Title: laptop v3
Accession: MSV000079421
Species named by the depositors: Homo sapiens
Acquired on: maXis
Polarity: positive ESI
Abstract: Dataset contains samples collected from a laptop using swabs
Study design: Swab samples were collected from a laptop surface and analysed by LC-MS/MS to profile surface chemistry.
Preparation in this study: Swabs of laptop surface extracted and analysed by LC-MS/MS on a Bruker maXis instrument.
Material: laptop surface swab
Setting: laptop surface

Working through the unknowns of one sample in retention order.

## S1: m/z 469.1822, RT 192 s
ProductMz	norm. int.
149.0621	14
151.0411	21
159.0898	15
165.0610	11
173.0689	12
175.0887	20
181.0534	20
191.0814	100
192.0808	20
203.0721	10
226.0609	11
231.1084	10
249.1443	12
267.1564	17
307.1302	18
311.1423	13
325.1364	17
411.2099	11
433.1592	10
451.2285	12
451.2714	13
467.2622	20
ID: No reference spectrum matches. No confident formula. Mass differences fit 2 H2O to 433.1592, C6H10O5 to 307.1302.

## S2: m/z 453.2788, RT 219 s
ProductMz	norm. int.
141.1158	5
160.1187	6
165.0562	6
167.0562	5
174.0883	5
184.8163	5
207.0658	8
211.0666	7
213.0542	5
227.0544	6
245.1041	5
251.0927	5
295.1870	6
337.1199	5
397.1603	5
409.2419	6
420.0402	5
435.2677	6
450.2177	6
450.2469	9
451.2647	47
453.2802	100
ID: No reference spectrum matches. No confident formula. Mass differences fit H2O to 435.2677.

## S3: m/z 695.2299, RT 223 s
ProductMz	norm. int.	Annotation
137.0642	22
140.0463	20	C7H8O3+•
155.0641	20
175.0755	19	C11H11O2+
177.0898	19	C11H13O2+
181.0491	73	C9H9O4+
189.0900	22	C12H13O2+
193.0460	22	C8H10NaO4+
199.0612	19	C9H11O5+
273.1454	18	C15H22NaO3+
280.1624	18
309.1701	26	C17H25O5+
311.0934	19	C9H20NaO10+
343.0981	22
367.2185	19
381.1663	21	C21H26NaO5+
383.2032	21	C18H32NaO7+
406.1864	21
407.2531	22
437.2650	18
692.3880	25
695.2287	100	C34H40NaO14+ (precursor)
ID: C34H40NaO14+; most likely C34H40O14 as [M+Na]+. No structure assigned. This ion alone may not settle the call. Confidence 0.84.
